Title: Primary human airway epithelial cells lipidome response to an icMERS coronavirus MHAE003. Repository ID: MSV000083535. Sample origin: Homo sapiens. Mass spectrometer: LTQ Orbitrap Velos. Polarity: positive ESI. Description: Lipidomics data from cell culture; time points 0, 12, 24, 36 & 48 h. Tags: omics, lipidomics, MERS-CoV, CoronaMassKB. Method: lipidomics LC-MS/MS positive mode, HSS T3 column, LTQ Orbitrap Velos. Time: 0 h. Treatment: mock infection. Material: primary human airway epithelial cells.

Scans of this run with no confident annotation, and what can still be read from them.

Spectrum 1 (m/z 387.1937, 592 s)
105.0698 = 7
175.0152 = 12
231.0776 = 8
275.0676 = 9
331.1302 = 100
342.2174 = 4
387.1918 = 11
Precursor loses C4H8 to 331.1302. By mass alone: 105.0698 C8H9+. Tentative formulas, best first: C19H32O6P+ 0.14. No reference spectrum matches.

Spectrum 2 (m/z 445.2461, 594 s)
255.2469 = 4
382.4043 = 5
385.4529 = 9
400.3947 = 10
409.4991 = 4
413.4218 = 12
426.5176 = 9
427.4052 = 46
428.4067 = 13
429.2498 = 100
Reads as siloxane background ion. A better scan would help confirm this. Confidence 0.93.

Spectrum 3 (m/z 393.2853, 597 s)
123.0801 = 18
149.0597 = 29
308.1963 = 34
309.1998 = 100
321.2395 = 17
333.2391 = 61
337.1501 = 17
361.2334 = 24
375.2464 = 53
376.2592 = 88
Precursor loses NH3 to 376.2592. Ion formula probably C21H37N4O3+. A better scan would help confirm this. Confidence 0.54.

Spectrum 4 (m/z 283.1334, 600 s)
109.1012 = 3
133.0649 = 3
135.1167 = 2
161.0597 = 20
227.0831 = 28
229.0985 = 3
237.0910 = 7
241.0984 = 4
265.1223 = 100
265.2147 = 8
Precursor loses H2O to 265.1223. C18H19O3+; most likely C18H18O3 as [M+H]+. No structure assigned. Confidence 0.76.

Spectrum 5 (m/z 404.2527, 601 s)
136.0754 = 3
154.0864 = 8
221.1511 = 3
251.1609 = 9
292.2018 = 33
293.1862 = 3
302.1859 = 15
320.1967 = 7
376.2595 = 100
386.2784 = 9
Precursor loses CO to 376.2595. Ion formula probably C22H34N3O4+. Confidence 0.83.

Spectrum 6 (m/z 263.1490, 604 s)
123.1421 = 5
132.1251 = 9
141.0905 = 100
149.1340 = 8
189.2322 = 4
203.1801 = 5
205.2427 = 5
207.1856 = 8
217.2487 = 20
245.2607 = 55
Ion formula probably C12H23O6+. Confidence 0.59.

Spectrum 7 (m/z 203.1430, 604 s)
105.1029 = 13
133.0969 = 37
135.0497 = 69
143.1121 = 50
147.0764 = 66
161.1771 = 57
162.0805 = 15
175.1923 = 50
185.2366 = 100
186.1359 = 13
Ion formula C14H19O+; adduct and structure open. A better scan would help confirm this. Much of the strong signal is not assigned to this ion.

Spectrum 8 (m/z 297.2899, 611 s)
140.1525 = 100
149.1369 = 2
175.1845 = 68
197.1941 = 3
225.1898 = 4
Ion formula C18H37N2O+; adduct and structure open. A better scan would help confirm this. Much of the strong signal is not assigned to this ion.

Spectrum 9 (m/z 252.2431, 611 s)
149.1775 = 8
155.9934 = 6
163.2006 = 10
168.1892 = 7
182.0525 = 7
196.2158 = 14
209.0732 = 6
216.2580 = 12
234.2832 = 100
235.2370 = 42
Ion formula C15H30N3+; adduct and structure open. A better scan would help confirm this. Much of the strong signal is not assigned to this ion.

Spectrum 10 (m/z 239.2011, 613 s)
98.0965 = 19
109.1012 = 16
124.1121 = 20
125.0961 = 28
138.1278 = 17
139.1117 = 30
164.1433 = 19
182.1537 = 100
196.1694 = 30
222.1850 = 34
C15H27O2+; most likely C15H26O2 as [M+H]+. No structure assigned.

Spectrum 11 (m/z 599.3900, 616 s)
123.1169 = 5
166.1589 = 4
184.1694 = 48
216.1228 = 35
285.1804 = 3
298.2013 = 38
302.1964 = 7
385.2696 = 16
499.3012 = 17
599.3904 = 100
By mass alone: 166.1589 C11H20N+, 123.1169 C9H15+. Formula: undetermined. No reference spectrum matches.

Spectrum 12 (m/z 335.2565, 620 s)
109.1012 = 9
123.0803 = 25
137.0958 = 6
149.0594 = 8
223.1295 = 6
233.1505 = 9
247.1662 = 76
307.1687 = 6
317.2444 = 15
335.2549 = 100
By mass alone: 109.1012 C8H13+. Formula: undetermined. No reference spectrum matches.

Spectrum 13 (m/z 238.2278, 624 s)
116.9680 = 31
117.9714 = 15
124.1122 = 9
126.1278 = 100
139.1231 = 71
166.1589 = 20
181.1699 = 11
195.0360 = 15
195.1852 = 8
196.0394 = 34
Ion formula probably C14H28N3+. Confidence 0.51.

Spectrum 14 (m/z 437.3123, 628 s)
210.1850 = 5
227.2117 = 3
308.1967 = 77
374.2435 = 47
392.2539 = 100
Precursor loses C2H7N to 392.2539. Ion formula probably C23H41N4O4+. Confidence 0.54.

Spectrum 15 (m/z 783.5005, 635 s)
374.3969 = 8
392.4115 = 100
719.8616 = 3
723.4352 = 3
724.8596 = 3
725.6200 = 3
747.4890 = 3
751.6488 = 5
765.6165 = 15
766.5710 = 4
Ion formula probably C42H67N6O8+. This ion alone may not settle the call. Confidence 0.51.

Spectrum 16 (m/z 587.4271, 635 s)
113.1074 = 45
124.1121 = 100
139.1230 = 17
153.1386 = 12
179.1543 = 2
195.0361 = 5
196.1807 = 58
By mass alone: 153.1386 C9H17N2+, 139.1230 C8H15N2+, 124.1121 C8H14N+, 113.1074 C6H13N2+. Formula: undetermined. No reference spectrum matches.

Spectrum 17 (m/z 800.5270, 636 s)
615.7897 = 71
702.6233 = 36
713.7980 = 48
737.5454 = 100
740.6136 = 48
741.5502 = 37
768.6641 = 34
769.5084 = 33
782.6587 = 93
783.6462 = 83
Ion formula probably C42H70N7O8+. This ion alone may not settle the call. Much of the strong signal is not assigned to this ion.

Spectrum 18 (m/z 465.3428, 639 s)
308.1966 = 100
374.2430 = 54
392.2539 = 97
Tentative formulas, best first: C25H45N4O4+ 0.17. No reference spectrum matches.

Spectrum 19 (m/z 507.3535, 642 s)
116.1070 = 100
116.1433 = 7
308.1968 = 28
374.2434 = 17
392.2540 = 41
By mass alone: 116.1433 C7H18N+. Tentative formulas, best first: C27H47N4O5+ 0.13. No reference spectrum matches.

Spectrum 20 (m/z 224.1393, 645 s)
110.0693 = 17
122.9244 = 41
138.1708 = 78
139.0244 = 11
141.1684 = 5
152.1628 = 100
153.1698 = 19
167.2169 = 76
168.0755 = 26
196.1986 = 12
Ion formula C11H18N3O2+; adduct and structure open. A better scan would help confirm this. Much of the strong signal is not assigned to this ion.

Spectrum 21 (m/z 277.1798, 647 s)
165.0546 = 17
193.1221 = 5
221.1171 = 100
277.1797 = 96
Precursor loses C4H8 to 221.1171. C17H25O3+; most likely C17H24O3 as [M+H]+. No structure assigned. Confidence 0.82.

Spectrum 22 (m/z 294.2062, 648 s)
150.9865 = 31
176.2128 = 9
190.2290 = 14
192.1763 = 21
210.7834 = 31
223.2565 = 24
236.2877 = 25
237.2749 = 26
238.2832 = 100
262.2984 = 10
Ion formula probably C17H28NO3+. Much of the strong signal is not assigned to this ion.

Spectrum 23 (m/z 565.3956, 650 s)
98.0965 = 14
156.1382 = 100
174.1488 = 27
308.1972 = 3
By mass alone: 98.0965 C6H12N+. Tentative formulas, best first: C30H53N4O6+ 0.17; C28H58N2O7P+ 0.15. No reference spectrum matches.

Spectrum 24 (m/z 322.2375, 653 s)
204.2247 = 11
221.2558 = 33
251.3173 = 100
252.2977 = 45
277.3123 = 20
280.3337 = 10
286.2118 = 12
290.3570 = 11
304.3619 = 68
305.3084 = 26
Ion formula probably C19H32NO3+. A better scan would help confirm this.

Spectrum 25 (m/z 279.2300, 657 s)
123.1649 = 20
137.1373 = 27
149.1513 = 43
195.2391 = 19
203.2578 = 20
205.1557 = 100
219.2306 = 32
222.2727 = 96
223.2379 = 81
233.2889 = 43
Ion formula C18H31O2+; adduct and structure open. A better scan would help confirm this. Much of the strong signal is not assigned to this ion.

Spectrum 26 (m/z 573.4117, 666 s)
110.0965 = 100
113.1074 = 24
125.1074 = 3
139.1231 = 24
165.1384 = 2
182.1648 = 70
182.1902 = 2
By mass alone: 139.1231 C8H15N2+, 113.1074 C6H13N2+, 110.0965 C7H12N+. Formula: undetermined. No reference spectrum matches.

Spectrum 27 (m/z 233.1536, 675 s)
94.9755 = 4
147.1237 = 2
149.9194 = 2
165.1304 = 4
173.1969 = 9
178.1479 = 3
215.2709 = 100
Ion formula probably C15H21O2+. A better scan would help confirm this. Much of the strong signal is not assigned to this ion.

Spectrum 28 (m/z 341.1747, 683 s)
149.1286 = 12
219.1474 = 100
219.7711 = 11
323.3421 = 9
Ion formula C21H25O4+; adduct and structure open. A better scan would help confirm this. Much of the strong signal is not assigned to this ion.

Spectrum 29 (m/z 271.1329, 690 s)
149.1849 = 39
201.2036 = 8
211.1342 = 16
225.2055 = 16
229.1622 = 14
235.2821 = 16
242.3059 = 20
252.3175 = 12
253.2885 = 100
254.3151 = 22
Ion formula C17H19O3+; adduct and structure open. A better scan would help confirm this. Much of the strong signal is not assigned to this ion.

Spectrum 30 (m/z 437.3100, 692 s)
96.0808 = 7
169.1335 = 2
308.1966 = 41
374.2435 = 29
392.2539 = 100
Precursor loses C2H7N to 392.2539. Ion formula probably C23H41N4O4+. Confidence 0.54.

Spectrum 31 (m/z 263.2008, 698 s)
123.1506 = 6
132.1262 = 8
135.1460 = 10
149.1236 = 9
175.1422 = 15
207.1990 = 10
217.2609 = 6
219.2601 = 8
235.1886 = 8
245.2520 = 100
Ion formula probably C17H27O2+. A better scan would help confirm this. Much of the strong signal is not assigned to this ion.

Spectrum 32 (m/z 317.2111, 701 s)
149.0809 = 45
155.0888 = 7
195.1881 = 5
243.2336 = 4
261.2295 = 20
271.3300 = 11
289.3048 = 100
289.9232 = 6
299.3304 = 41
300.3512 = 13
Ion formula C20H29O3+; adduct and structure open. A better scan would help confirm this. Much of the strong signal is not assigned to this ion.

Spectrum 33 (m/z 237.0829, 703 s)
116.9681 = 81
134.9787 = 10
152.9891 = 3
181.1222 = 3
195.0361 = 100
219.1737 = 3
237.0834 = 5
Probably not a sample metabolite as such: calcium adduct ion, CaC8H21O3S+. Confidence 0.93.

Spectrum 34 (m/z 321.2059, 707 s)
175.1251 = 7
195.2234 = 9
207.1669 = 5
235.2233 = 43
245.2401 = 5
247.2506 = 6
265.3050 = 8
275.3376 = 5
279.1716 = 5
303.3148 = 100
Ion formula probably C19H29O4+. A better scan would help confirm this. Much of the strong signal is not assigned to this ion.
